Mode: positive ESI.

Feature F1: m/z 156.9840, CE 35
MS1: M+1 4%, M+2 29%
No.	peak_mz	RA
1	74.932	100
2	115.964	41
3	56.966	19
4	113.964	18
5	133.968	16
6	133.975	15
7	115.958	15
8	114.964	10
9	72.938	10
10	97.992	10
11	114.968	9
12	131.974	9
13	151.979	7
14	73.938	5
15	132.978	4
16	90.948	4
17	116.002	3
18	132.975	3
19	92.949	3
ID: Likely inorganic or metal-containing ion. Eluted at 7.2 min.

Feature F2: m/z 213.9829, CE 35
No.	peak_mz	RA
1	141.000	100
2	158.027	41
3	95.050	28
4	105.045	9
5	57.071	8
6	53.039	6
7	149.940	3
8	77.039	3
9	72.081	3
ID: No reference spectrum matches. No confident formula. The spectrum may be mixed. Eluted at 7.2 min.

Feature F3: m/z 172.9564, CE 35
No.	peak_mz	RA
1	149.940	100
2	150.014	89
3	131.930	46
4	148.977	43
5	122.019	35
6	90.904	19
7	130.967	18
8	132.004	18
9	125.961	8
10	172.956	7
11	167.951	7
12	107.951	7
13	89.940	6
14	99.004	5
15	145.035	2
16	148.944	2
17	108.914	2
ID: Likely inorganic or metal-containing ion. The spectrum may be mixed. Eluted at 7.2 min.

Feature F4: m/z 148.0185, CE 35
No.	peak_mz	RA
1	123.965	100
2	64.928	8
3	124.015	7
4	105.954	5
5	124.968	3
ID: Likely inorganic or metal-containing ion. The spectrum may be mixed. Eluted at 7.2 min.

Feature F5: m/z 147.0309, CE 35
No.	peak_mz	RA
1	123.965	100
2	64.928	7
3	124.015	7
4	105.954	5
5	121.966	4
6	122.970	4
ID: Likely inorganic or metal-containing ion. The spectrum may be mixed. Eluted at 7.2 min.

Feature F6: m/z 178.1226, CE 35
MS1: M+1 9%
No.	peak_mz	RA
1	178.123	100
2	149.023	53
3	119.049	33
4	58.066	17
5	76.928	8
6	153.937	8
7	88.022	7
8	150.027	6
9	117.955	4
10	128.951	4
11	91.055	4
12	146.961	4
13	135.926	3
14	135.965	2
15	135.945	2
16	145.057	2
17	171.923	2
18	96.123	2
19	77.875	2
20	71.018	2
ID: Ion formula probably C11H16NO+. Eluted at 7.3 min.

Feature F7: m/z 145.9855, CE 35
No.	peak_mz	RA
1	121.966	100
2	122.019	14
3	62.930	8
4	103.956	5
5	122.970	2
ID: Likely inorganic or metal-containing ion. Eluted at 7.3 min.

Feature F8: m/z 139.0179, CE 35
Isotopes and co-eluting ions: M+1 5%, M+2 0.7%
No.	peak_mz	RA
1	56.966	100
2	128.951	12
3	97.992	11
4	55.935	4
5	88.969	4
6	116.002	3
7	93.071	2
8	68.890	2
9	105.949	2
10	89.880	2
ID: Likely inorganic or metal-containing ion. Eluted at 7.3 min.

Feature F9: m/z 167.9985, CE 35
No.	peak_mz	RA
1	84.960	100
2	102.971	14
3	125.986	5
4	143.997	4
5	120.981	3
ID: Likely inorganic or metal-containing ion. The spectrum may be mixed. Eluted at 7.3 min.

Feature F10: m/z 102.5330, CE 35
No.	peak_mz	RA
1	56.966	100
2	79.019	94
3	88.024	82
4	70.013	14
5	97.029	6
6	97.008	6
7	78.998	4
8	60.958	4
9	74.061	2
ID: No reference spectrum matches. No confident formula. The spectrum may be mixed. Eluted at 7.3 min.

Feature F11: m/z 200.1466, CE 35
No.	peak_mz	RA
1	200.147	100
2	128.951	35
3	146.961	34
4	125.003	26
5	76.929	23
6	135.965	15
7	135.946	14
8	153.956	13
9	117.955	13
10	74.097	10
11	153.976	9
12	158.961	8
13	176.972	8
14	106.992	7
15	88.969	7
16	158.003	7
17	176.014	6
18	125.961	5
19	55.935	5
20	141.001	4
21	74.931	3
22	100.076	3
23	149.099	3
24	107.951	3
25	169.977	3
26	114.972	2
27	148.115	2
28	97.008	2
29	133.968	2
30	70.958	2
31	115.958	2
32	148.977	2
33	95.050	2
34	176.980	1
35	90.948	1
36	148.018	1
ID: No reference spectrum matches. No confident formula. The spectrum may be mixed. Eluted at 7.3 min.

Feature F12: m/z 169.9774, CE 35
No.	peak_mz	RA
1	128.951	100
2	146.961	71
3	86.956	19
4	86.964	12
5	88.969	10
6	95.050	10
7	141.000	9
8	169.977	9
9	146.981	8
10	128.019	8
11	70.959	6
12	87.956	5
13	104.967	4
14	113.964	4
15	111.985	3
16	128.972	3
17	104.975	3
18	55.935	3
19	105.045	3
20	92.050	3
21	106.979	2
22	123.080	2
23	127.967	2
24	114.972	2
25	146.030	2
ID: Likely inorganic or metal-containing ion. Eluted at 7.4 min.

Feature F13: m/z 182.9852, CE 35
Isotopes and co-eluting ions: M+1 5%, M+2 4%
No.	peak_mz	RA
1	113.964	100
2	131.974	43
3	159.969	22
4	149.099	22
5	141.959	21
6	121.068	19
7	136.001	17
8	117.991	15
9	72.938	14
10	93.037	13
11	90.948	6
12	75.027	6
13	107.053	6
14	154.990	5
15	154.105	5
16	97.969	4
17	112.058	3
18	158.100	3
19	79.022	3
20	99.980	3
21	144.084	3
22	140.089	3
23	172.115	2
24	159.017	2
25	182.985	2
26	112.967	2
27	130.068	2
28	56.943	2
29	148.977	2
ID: Likely inorganic or metal-containing ion. Eluted at 7.4 min.

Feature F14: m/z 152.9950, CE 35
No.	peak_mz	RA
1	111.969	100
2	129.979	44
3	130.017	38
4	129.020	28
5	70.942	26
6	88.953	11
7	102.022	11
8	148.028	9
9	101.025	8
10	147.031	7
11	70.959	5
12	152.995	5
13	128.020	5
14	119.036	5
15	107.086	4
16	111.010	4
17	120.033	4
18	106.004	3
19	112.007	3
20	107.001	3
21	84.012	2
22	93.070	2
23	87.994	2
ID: Likely inorganic or metal-containing ion. A better scan would help confirm this. Eluted at 7.4 min.

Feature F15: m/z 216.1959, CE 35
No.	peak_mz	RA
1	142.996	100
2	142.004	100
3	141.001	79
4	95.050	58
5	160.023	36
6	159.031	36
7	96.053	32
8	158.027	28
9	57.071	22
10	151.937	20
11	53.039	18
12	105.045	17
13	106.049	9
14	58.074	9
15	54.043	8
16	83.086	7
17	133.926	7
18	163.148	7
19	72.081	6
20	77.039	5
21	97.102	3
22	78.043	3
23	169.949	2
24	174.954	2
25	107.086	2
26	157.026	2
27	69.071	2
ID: Ion formula probably C12H26NO2+. Much of the strong signal is not assigned to this ion. The spectrum may be mixed. Eluted at 7.4 min.

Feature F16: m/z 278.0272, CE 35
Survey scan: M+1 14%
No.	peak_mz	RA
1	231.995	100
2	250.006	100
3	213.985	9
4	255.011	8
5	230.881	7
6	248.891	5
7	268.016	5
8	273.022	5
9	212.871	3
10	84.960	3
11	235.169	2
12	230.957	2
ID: Likely metal adduct ion. Eluted at 7.4 min.

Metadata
Mass spectrometer: Thermo Q Exactive HF hybrid Orbitrap
Run type: pooled QC
Sample metadata: material: Phytoplankton
Project: Kīlauea lava fuels phytoplankton bloom in the North Pacific Ocean - study of particulate metabolites
